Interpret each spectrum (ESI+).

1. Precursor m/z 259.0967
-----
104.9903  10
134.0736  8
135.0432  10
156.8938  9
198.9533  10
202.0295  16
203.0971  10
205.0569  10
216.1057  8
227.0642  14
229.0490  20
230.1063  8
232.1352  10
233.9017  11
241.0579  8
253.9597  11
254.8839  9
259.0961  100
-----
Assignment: Tentative composition C15H15O4+. RT = 723 s

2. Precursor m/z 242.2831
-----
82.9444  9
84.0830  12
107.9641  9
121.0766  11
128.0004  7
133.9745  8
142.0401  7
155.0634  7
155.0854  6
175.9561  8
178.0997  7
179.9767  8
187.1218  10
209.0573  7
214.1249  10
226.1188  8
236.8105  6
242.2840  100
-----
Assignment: Tentative composition C16H36N+. A better scan would help confirm this. RT = 774 s

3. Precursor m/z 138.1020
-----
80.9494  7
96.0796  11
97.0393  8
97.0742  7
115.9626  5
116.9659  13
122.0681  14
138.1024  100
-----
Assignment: Tentative composition C7H12N3+. A better scan would help confirm this. RT = 783 s

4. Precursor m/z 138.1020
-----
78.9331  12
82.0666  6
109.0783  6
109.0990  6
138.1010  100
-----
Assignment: Tentative composition C7H12N3+. A better scan would help confirm this. RT = 782 s

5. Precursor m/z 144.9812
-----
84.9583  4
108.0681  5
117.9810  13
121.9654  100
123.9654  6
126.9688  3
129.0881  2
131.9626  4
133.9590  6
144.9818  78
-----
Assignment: Likely inorganic or metal-containing ion. Confidence 0.80. RT = 768 s

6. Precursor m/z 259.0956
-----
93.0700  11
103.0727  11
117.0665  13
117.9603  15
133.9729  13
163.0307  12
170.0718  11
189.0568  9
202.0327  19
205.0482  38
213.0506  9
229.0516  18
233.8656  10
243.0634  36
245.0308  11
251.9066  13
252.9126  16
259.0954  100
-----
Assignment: Tentative composition C15H15O4+. RT = 729 s

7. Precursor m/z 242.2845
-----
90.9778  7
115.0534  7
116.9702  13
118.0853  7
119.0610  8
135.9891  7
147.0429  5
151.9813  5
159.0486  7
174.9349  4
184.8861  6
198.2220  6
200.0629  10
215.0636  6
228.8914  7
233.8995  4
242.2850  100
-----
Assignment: Tentative composition C16H36N+. RT = 779 s

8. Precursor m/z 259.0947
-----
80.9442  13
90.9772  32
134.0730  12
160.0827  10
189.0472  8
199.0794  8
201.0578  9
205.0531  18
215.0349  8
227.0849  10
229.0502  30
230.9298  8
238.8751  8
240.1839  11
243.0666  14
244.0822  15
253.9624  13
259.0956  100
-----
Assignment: Composition C15H15O4+; not identified further. A better scan would help confirm this. RT = 746 s

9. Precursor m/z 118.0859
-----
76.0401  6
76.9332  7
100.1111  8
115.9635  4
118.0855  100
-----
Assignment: Tentative composition C5H12NO2+. RT = 721 s

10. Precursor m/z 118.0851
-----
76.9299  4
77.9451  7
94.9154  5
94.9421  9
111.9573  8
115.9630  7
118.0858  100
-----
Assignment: Tentative composition C5H12NO2+. A better scan would help confirm this. RT = 727 s

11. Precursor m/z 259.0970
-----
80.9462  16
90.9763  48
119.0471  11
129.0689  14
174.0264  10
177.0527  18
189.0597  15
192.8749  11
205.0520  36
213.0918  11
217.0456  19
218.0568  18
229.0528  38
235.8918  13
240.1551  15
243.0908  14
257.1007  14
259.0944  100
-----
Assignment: Tentative composition C15H15O4+. Some main peaks are unassigned, so the spectrum may be mixed. RT = 749 s

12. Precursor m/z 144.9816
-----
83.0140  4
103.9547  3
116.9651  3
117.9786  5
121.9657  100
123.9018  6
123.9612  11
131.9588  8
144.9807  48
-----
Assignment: Likely inorganic or metal-containing ion. Confidence 0.80. RT = 733 s

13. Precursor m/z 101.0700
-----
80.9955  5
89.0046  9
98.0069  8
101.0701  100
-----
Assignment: Tentative composition C4H9N2O+. A better scan would help confirm this. RT = 757 s

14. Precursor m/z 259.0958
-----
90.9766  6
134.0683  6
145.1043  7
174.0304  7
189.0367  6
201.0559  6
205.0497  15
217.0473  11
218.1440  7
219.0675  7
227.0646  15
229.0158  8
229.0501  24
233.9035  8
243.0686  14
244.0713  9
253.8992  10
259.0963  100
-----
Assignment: Tentative composition C15H15O4+. RT = 719 s

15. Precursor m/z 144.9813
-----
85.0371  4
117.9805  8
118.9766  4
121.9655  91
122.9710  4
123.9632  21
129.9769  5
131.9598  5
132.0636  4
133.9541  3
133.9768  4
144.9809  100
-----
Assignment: Likely inorganic or metal-containing ion. Confidence 0.80. RT = 769 s

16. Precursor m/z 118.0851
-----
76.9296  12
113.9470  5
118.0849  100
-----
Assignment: Composition C5H12NO2+; not identified further. A better scan would help confirm this. RT = 732 s

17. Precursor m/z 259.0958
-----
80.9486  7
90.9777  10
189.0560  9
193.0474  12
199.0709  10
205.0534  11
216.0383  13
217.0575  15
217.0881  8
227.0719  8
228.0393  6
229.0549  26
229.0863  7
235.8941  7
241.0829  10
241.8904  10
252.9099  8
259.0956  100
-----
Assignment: Ion C15H15O4+, likely [M+H]+ of C15H14O4; structure open. RT = 745 s

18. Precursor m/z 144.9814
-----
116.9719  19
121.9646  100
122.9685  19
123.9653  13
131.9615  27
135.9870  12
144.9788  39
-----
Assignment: Likely inorganic or metal-containing ion. Confidence 0.80. RT = 737 s

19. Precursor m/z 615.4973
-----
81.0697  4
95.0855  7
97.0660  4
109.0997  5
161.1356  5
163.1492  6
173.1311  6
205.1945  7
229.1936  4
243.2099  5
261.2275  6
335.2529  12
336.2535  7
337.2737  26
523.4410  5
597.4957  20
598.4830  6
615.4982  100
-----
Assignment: Tentative composition C39H67O5+. RT = 752 s

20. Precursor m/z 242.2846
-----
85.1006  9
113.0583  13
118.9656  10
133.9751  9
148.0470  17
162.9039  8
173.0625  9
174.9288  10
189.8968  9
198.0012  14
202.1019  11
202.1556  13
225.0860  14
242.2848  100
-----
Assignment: Tentative composition C16H36N+. RT = 743 s

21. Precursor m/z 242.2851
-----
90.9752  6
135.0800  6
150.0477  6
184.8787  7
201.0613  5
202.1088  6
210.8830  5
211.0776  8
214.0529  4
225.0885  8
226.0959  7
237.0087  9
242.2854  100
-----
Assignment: Composition C16H36N+; not identified further. A better scan would help confirm this. RT = 783 s

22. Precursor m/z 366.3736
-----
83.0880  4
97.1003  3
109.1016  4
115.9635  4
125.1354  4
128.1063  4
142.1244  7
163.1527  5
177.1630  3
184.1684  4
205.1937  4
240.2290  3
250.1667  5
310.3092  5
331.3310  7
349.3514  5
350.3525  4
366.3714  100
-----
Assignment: Tentative composition C24H48NO+. RT = 735 s

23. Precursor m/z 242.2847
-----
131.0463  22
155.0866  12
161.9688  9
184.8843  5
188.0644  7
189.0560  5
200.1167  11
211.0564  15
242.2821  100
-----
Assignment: Tentative composition C16H36N+. RT = 767 s

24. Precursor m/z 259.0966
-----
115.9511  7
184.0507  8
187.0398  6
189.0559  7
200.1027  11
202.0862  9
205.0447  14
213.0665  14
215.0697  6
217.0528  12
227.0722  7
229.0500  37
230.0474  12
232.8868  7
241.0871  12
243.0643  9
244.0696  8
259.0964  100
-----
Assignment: Ion C15H15O4+, likely [M+H]+ of C15H14O4; structure open. RT = 724 s

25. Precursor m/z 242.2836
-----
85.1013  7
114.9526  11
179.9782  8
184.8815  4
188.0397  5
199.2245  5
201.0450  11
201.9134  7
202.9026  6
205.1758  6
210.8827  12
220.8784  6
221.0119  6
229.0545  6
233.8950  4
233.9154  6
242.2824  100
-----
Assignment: Tentative composition C16H36N+. A better scan would help confirm this. RT = 777 s

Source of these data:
Sample origin: Citrus sinensis
Acquired on: maXis 4G
Preparation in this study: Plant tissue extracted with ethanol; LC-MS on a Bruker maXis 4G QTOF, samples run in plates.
Strain: Ruby Red
Material: Budwood
Genotype: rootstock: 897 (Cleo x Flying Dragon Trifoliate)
Hlb disease rating: 4
Health: Sick
Title: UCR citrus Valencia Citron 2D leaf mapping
